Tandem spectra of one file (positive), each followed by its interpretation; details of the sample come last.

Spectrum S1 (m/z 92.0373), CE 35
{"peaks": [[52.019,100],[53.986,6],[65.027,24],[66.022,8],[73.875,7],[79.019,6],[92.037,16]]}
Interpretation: Mass differences fit HCN to 65.027. Retention time: 4.2 min.

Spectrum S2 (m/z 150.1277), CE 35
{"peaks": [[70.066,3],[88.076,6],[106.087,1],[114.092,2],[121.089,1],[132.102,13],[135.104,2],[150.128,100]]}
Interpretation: Ion formula C10H16N+; adduct and structure open. Retention time: 4.2 min.

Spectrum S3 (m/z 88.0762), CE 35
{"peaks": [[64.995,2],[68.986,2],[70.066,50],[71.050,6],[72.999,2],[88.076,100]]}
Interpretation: Mass differences fit NH3 to 71.050, H2O to 70.066. By mass alone: 71.050 C4H7O+. Retention time: 4.2 min.

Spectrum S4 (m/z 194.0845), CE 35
{"peaks": [[58.066,3,"C3H8N+"],[59.050,2],[70.066,2],[71.074,6],[72.082,66,"C4H10N+"],[91.055,1],[123.011,21,"C3H7O3S+ (C4H9N lost)"],[135.044,12],[141.022,5],[147.080,15],[149.060,2],[164.038,1],[167.056,2],[194.085,100,"C7H16NO3S+ precursor"]]}
Interpretation: Tentative composition C7H16NO3S+. (p = 0.77). Retention time: 4.2 min.

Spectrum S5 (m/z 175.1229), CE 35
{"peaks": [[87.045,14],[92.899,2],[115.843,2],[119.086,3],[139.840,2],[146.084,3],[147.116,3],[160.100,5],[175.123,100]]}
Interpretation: Tentative composition C11H15N2+. A better scan would help confirm this. Retention time: 4.2 min.

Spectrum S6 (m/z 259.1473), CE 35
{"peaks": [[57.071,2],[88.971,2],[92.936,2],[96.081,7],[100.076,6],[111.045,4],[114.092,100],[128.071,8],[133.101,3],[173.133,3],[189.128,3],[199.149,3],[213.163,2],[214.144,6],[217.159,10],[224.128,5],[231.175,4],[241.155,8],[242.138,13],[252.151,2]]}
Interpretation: Candidate ion formulas, none certain: C12H23N2O2S+ 0.47. By mass alone: 128.071 C6H10NO2+, 114.092 C6H12NO+, 100.076 C5H10NO+, 96.081 C6H10N+. Retention time: 4.2 min.

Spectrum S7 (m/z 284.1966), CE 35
{"peaks": [[57.071,13,"C4H9+"],[63.055,11],[71.086,12,"C5H11+"],[75.971,12],[99.044,76,"C5H7O2+"],[193.103,13],[193.134,17,"C11H17N2O+ (C3H9NO2 lost)"],[193.160,12],[221.128,14,"C12H17N2O2+ (C2H9NO lost)"],[239.139,100,"C12H19N2O3+ (C2H7N lost)"],[267.170,15,"C14H23N2O3+ (NH3 lost)"],[276.205,13]]}
Interpretation: Tentative composition C14H26N3O3+. A better scan would help confirm this. (p = 0.84). Retention time: 4.2 min.

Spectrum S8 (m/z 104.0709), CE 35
{"peaks": [[53.898,4],[53.918,5],[57.034,23,"C3H5O+ (CH5NO lost)"],[58.066,10,"C3H8N+ (CH2O2 lost)"],[62.930,5],[68.024,5],[73.938,4],[86.061,100,"C4H8NO+ (H2O lost)"],[95.979,4],[104.071,94,"C4H10NO2+ precursor"]]}
Interpretation: Likely 3-aminoisobutanoic acid, CC(CN)C(=O)O (C4H9NO2, [M+H]+). (p = 0.79). Retention time: 4.2 min.
Ranked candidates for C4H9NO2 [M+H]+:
3-aminoisobutanoic acid, CC(CN)C(=O)O 0.79
none of these 0.21

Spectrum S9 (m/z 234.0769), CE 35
{"peaks": [[112.074,19,"C4H11NNaO+"],[144.993,80,"C3H6NaO3S+ (C4H11NO lost)"],[163.004,2],[178.123,11],[186.020,2],[187.883,2],[218.154,3],[220.879,2],[220.891,2],[234.077,100,"C7H17NNaO4S+ precursor"]]}
Interpretation: Tentatively C[N+](C)(CCO)CCCS(=O)(=O)[O-] (C7H17NO4S, [M+Na]+). Likely class: Organic sulfonic acids and derivatives. (p = 0.54). Retention time: 4.2 min.
Ranked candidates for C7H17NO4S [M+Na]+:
C[N+](C)(CCO)CCCS(=O)(=O)[O-] 0.54
none of these 0.46

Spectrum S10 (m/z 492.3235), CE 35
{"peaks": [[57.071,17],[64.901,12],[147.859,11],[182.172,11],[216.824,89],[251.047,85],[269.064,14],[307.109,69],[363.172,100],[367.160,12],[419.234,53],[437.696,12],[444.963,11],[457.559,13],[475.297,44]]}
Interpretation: Likely formula C28H43O4P ([M+NH4]+, ion C28H47NO4P+). Retention time: 4.2 min.

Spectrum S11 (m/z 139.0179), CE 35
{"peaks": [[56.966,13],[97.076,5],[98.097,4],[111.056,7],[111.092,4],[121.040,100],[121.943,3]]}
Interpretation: No annotation. Retention time: 4.3 min.

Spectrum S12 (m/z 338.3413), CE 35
{"peaks": [[55.055,13,"C4H7+"],[57.071,25,"C4H9+"],[67.055,9,"C5H7+"],[69.071,39,"C5H9+"],[71.086,20,"C5H11+"],[81.071,18,"C6H9+"],[83.086,37,"C6H11+"],[85.102,10,"C6H13+"],[86.061,6,"C4H8NO+"],[93.070,8,"C7H9+"],[95.086,22,"C7H11+"],[97.065,8,"C6H9O+"],[97.102,31,"C7H13+"],[100.076,12,"C5H10NO+"],[107.086,8,"C8H11+"],[109.102,12,"C8H13+"],[111.081,8,"C7H11O+"],[111.117,13,"C8H15+"],[114.092,11,"C6H12NO+"],[121.101,12,"C9H13+"],[123.117,6,"C9H15+"],[128.107,7,"C7H14NO+"],[135.117,15,"C10H15+"],[149.133,9,"C11H17+"],[163.148,6,"C12H19+"],[303.305,16,"C22H39+ (H2O + NH3 lost)"],[321.315,25],[338.342,100,"C22H44NO+ precursor"]]}
Interpretation: Likely the lipid FA 22:1 amide (C22H43NO, [M+H]+). (p = 0.85). Retention time: 4.3 min.

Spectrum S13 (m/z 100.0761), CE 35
{"peaks": [[55.019,1,"C3H3O+ (C2H7N lost)"],[55.055,1,"C4H7+ (CH3NO lost)"],[57.071,4,"C4H9+ (HNCO lost)"],[58.030,2,"C2H4NO+ (C3H6 lost)"],[58.066,1,"C3H8N+ (C2H2O lost)"],[69.034,2,"C4H5O+ (CH5N lost)"],[72.045,7,"C3H6NO+ (C2H4 lost)"],[72.081,1,"C4H10N+ (CO lost)"],[82.066,2,"C5H8N+ (H2O lost)"],[83.050,1,"C5H7O+ (NH3 lost)"],[83.086,2],[100.076,100,"C5H10NO+ precursor"]]}
Interpretation: Likely formula C5H9NO ([M+H]+, ion C5H10NO+). (p = 0.88). Retention time: 4.3 min.
Ranked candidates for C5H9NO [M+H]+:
Butyl isocyanate, CCCCN=C=O 0.17
4-ethylazetidin-2-one, CCC1CC(=O)N1 0.07
none of these 0.76

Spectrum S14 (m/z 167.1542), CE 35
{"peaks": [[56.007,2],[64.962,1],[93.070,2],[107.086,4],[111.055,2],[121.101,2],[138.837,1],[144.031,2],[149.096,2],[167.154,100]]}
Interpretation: Tentative composition C10H19N2+. Retention time: 4.3 min.

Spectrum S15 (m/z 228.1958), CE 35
{"peaks": [[55.055,8,"C4H7+"],[57.071,6,"C4H9+"],[67.055,24,"C5H7+"],[69.071,21,"C5H9+"],[71.050,23,"C4H7O+"],[81.071,34,"C6H9+"],[83.086,32,"C6H11+"],[85.065,6,"C5H9O+"],[93.070,6,"C7H9+"],[95.050,22,"C6H7O+"],[95.086,75,"C7H11+"],[97.102,24,"C7H13+"],[107.086,6,"C8H11+"],[109.102,39,"C8H13+"],[111.081,7,"C7H11O+"],[119.086,10,"C9H11+"],[123.117,7,"C9H15+"],[133.101,11,"C10H13+ (C3H13NO2 lost)"],[137.096,7],[141.001,100],[147.117,7,"C11H15+ (C2H11NO2 lost)"],[151.148,8,"C11H19+ (C2H7NO2 lost)"],[170.027,54],[172.043,6],[175.148,42,"C13H19+ (2 H2O + NH3 lost)"],[193.159,28,"C13H21O+ (H2O + NH3 lost)"],[210.113,12],[228.196,12,"C13H26NO2+ precursor"]]}
Interpretation: Ion formula C13H26NO2+; adduct and structure open. (p = 1.00). Retention time: 4.3 min.

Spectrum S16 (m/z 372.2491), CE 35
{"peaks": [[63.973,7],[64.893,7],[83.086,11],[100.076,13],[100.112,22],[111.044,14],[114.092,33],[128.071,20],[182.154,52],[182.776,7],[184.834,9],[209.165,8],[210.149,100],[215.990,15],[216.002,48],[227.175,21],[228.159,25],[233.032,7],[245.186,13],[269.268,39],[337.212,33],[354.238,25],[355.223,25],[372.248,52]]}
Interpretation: Mass differences fit NH3 to 355.223. By mass alone: 128.071 C6H10NO2+, 114.092 C6H12NO+, 111.044 C6H7O2+, 100.112 C6H14N+, 100.076 C5H10NO+, 83.086 C6H11+. Retention time: 4.3 min.

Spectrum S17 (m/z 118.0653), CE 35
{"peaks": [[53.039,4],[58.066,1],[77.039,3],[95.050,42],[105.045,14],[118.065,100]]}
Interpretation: Tentative composition C8H8N+. Retention time: 4.3 min.

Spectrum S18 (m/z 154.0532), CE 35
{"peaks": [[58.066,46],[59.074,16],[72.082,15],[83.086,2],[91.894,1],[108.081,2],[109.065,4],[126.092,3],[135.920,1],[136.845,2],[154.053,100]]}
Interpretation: Not annotated. The spectrum may be mixed. Retention time: 4.4 min.

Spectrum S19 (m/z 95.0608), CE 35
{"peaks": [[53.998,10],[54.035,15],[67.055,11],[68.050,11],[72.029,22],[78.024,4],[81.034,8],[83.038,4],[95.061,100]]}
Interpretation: Mass differences fit HCN to 68.050. By mass alone: 68.050 C4H6N+, 67.055 C5H7+. The spectrum may be mixed. Retention time: 4.4 min.

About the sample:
Instrument: Q Exactive
Preparation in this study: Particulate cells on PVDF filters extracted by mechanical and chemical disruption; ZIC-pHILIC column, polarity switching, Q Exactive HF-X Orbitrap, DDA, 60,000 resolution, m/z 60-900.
Dose: 90 nM
Latitude and longitude as deposited: 48.15 N, 123.01 W
Material: marine particulate matter on filter
Setting: Puget Sound seawater, 8 m depth, summer
Method: HILIC positive mode DDA
Time: 0 hours
Treatment: 13C7,15N-labelled homarine
Title: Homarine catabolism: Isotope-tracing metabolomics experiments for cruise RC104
